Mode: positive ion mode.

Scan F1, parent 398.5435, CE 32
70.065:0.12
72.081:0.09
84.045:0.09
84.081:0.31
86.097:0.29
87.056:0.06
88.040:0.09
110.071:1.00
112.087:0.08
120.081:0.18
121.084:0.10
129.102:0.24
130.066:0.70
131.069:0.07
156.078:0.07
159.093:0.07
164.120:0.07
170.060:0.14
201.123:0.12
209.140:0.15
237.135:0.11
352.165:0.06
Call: Low-mass fragments fit 130.066 C9H8N+, 129.102 C6H13N2O+, 120.081 C8H10N+, 112.087 C5H10N3+, 110.071 C5H8N3+, 88.040 C3H6NO2+, 87.056 C3H7N2O+, 86.097 C5H12N+, 84.081 C5H10N+, 84.045 C4H6NO+, 72.081 C4H10N+, 70.065 C4H8N+. Possible markers: 130.066 (indole methylene), 120.081 (phenylalanine immonium), 110.071 (histidine immonium). The spectrum may be mixed. RT 333 s.

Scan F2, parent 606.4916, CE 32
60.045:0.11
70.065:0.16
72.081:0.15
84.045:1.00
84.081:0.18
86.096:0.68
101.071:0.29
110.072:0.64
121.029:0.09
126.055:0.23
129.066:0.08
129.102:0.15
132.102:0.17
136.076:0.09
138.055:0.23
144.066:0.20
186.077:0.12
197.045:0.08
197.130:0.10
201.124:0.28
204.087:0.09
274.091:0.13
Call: Low-mass fragments fit 138.055 C7H8NO2+, 136.076 C8H10NO+, 132.102 C6H14NO2+, 129.102 C6H13N2O+, 129.066 C5H9N2O2+, 126.055 C6H8NO2+, 110.072 C5H8N3+, 101.071 C4H9N2O+, 86.096 C5H12N+, 84.081 C5H10N+, 84.045 C4H6NO+, 72.081 C4H10N+, 70.065 C4H8N+, 60.045 C2H6NO+. Possible markers: 110.072 (histidine immonium), 86.096 (leucine or isoleucine immonium), 84.081 (lysine or pipecolate immonium). The spectrum may be mixed. RT 335 s.

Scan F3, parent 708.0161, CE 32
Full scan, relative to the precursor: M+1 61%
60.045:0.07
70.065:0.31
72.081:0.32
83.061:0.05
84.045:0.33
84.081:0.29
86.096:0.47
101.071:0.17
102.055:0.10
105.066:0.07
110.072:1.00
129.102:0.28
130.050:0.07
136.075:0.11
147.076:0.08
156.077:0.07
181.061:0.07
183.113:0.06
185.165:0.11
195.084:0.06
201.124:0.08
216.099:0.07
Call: Low-mass fragments fit 136.075 C8H10NO+, 130.050 C5H8NO3+, 129.102 C6H13N2O+, 110.072 C5H8N3+, 105.066 C3H9N2O2+, 102.055 C4H8NO2+, 101.071 C4H9N2O+, 86.096 C5H12N+, 84.081 C5H10N+, 84.045 C4H6NO+, 83.061 C4H7N2+, 72.081 C4H10N+, 70.065 C4H8N+, 60.045 C2H6NO+. Possible markers: 110.072 (histidine immonium), 86.096 (leucine or isoleucine immonium), 84.081 (lysine or pipecolate immonium). RT 336 s.

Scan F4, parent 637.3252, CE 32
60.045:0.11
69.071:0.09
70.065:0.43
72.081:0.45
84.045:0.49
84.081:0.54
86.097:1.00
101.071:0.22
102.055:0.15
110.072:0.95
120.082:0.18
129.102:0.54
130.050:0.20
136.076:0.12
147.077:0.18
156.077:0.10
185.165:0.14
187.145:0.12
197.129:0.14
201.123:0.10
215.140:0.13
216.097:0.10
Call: Low-mass fragments fit 156.077 C6H10N3O2+, 147.077 C5H11N2O3+, 136.076 C8H10NO+, 130.050 C5H8NO3+, 129.102 C6H13N2O+, 110.072 C5H8N3+, 102.055 C4H8NO2+, 101.071 C4H9N2O+, 86.097 C5H12N+, 84.081 C5H10N+, 84.045 C4H6NO+, 72.081 C4H10N+, 70.065 C4H8N+, 60.045 C2H6NO+. Possible markers: 110.072 (histidine immonium), 86.097 (leucine or isoleucine immonium), 84.081 (lysine or pipecolate immonium). The spectrum may be mixed. RT 336 s.

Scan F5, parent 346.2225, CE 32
57.034:0.04 C3H5O+
60.081:0.08 C3H10N+
71.049:0.04 C4H7O+
79.054:0.03 C6H7+
84.044:0.02 C4H6NO+
84.081:0.16 C5H10N+
85.028:0.33 C4H5O2+
85.084:0.03
93.069:0.04 C7H9+
97.064:0.03 C6H9O+
107.086:0.12 C8H11+
110.072:0.06
121.101:0.13 C9H13+
139.111:0.03 C9H15O+
144.102:0.03 C7H14NO2+
149.096:0.12 C10H13O+
156.077:0.04
167.108:0.08 C10H15O2+
211.098:0.03
335.239:0.02
337.199:0.03
346.223:1.00 precursor
Call: Likely formula C17H31NO6 ([M+H]+, ion C17H32NO6+). The spectrum may be mixed. RT 340 s.

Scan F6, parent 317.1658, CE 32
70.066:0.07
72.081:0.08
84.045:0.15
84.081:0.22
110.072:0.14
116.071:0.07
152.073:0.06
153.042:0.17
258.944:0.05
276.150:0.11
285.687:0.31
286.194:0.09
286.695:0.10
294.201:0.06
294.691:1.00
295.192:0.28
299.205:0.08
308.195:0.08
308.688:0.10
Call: Low-mass fragments fit 116.071 C5H10NO2+, 110.072 C5H8N3+, 84.081 C5H10N+, 84.045 C4H6NO+, 72.081 C4H10N+, 70.066 C4H8N+. Possible markers: 84.081 (lysine or pipecolate immonium). The spectrum may be mixed. RT 342 s.

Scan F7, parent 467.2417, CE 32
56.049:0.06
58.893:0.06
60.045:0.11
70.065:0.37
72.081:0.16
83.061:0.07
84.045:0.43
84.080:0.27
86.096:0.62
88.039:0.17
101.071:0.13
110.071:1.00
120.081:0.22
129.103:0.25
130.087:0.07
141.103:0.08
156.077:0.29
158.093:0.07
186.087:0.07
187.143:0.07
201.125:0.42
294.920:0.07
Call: Low-mass fragments fit 158.093 C6H12N3O2+, 156.077 C6H10N3O2+, 141.103 C7H13N2O+, 130.087 C6H12NO2+, 129.103 C6H13N2O+, 120.081 C8H10N+, 110.071 C5H8N3+, 101.071 C4H9N2O+, 88.039 C3H6NO2+, 86.096 C5H12N+, 84.080 C5H10N+, 84.045 C4H6NO+, 83.061 C4H7N2+, 72.081 C4H10N+, 70.065 C4H8N+, 60.045 C2H6NO+, 56.049 C3H6N+. Possible markers: 120.081 (phenylalanine immonium), 110.071 (histidine immonium), 86.096 (leucine or isoleucine immonium). The spectrum may be mixed. RT 342 s.

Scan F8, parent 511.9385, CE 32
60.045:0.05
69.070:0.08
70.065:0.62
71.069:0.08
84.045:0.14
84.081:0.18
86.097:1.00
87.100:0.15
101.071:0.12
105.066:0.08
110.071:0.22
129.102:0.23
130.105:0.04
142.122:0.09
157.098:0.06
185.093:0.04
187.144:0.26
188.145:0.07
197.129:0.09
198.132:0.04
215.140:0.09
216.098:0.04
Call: Low-mass fragments fit 157.098 C7H13N2O2+, 142.122 C8H16NO+, 129.102 C6H13N2O+, 110.071 C5H8N3+, 105.066 C3H9N2O2+, 101.071 C4H9N2O+, 86.097 C5H12N+, 84.081 C5H10N+, 84.045 C4H6NO+, 70.065 C4H8N+, 69.070 C5H9+, 60.045 C2H6NO+. Possible markers: 110.071 (histidine immonium), 86.097 (leucine or isoleucine immonium), 84.081 (lysine or pipecolate immonium). The spectrum may be mixed. RT 344 s.

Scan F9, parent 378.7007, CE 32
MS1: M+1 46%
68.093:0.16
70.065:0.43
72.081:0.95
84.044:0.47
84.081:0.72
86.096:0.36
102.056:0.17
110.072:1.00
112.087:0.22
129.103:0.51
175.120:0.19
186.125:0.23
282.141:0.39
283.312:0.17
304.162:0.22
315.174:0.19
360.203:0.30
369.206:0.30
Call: Low-mass fragments fit 129.103 C6H13N2O+, 112.087 C5H10N3+, 110.072 C5H8N3+, 102.056 C4H8NO2+, 86.096 C5H12N+, 84.081 C5H10N+, 84.044 C4H6NO+, 72.081 C4H10N+, 70.065 C4H8N+. Possible markers: 110.072 (histidine immonium), 86.096 (leucine or isoleucine immonium), 84.081 (lysine or pipecolate immonium). RT 344 s.

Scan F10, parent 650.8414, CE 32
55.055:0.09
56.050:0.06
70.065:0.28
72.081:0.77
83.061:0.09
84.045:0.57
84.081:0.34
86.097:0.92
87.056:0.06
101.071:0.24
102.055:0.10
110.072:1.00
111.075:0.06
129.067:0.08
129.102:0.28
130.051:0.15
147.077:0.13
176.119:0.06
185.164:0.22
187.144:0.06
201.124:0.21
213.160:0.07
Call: Low-mass fragments fit 147.077 C5H11N2O3+, 129.102 C6H13N2O+, 110.072 C5H8N3+, 102.055 C4H8NO2+, 101.071 C4H9N2O+, 86.097 C5H12N+, 84.081 C5H10N+, 84.045 C4H6NO+, 83.061 C4H7N2+, 72.081 C4H10N+, 70.065 C4H8N+, 56.050 C3H6N+, 55.055 C4H7+. Possible markers: 110.072 (histidine immonium), 86.097 (leucine or isoleucine immonium), 84.081 (lysine or pipecolate immonium). RT 345 s.

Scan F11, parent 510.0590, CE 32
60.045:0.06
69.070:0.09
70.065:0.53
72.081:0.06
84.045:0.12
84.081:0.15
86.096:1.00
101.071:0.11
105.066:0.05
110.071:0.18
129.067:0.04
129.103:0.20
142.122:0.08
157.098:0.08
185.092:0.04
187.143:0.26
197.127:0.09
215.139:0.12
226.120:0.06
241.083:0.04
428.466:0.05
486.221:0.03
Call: Low-mass fragments fit 110.071 C5H8N3+, 101.071 C4H9N2O+, 86.096 C5H12N+, 84.081 C5H10N+, 84.045 C4H6NO+, 72.081 C4H10N+, 70.065 C4H8N+, 69.070 C5H9+, 60.045 C2H6NO+. Possible markers: 110.071 (histidine immonium), 86.096 (leucine or isoleucine immonium), 70.065 (proline immonium). The spectrum may be mixed. RT 345 s.

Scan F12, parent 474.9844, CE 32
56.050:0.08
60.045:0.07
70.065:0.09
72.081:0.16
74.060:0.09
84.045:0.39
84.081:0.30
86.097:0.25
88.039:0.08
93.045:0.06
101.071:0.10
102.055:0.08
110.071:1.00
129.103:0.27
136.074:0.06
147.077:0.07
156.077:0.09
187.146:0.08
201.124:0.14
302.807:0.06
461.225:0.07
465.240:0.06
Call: Low-mass fragments fit 156.077 C6H10N3O2+, 147.077 C5H11N2O3+, 110.071 C5H8N3+, 102.055 C4H8NO2+, 101.071 C4H9N2O+, 93.045 C5H5N2+, 88.039 C3H6NO2+, 86.097 C5H12N+, 84.081 C5H10N+, 84.045 C4H6NO+, 74.060 C3H8NO+, 72.081 C4H10N+, 70.065 C4H8N+, 60.045 C2H6NO+, 56.050 C3H6N+. Possible markers: 110.071 (histidine immonium), 86.097 (leucine or isoleucine immonium), 84.081 (lysine or pipecolate immonium). The spectrum may be mixed. RT 345 s.

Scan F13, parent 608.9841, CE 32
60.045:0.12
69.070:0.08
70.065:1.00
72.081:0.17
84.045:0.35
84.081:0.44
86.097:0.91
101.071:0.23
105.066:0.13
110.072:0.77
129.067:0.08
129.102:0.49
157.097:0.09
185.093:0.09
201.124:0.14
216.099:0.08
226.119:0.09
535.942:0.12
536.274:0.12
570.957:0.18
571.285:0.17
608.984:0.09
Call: Low-mass fragments fit 157.097 C7H13N2O2+, 129.102 C6H13N2O+, 110.072 C5H8N3+, 105.066 C3H9N2O2+, 101.071 C4H9N2O+, 86.097 C5H12N+, 84.081 C5H10N+, 84.045 C4H6NO+, 72.081 C4H10N+, 70.065 C4H8N+, 69.070 C5H9+, 60.045 C2H6NO+. Possible markers: 110.072 (histidine immonium), 86.097 (leucine or isoleucine immonium), 84.081 (lysine or pipecolate immonium). The spectrum may be mixed. RT 346 s.

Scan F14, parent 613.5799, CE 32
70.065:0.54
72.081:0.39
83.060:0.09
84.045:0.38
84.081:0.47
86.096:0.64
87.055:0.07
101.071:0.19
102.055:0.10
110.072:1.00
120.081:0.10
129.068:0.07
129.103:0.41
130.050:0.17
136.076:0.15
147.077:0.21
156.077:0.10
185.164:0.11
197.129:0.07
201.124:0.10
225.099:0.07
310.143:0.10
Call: Low-mass fragments fit 147.077 C5H11N2O3+, 136.076 C8H10NO+, 130.050 C5H8NO3+, 129.103 C6H13N2O+, 120.081 C8H10N+, 110.072 C5H8N3+, 102.055 C4H8NO2+, 101.071 C4H9N2O+, 87.055 C3H7N2O+, 86.096 C5H12N+, 84.081 C5H10N+, 84.045 C4H6NO+, 83.060 C4H7N2+, 72.081 C4H10N+, 70.065 C4H8N+. Possible markers: 110.072 (histidine immonium), 86.096 (leucine or isoleucine immonium), 84.081 (lysine or pipecolate immonium). The spectrum may be mixed. RT 346 s.

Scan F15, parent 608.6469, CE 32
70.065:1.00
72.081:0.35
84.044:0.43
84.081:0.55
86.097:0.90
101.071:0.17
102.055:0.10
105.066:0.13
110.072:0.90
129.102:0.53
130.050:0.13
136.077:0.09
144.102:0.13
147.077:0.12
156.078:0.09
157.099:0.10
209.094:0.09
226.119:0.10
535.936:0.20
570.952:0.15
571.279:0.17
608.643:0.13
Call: Low-mass fragments fit 144.102 C7H14NO2+, 130.050 C5H8NO3+, 129.102 C6H13N2O+, 110.072 C5H8N3+, 105.066 C3H9N2O2+, 102.055 C4H8NO2+, 101.071 C4H9N2O+, 86.097 C5H12N+, 84.081 C5H10N+, 84.044 C4H6NO+, 72.081 C4H10N+, 70.065 C4H8N+. Possible markers: 110.072 (histidine immonium), 86.097 (leucine or isoleucine immonium), 84.081 (lysine or pipecolate immonium). The spectrum may be mixed. RT 346 s.

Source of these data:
Source: Homo sapiens
Acquired on: Thermo Q Exactive HF-X Orbitrap
Study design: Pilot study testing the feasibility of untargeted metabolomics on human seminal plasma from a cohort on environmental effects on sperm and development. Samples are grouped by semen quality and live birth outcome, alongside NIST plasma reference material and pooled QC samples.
Material: seminal plasma
Birth outcome: Not-live birth
Clinical group: low semen quality
Run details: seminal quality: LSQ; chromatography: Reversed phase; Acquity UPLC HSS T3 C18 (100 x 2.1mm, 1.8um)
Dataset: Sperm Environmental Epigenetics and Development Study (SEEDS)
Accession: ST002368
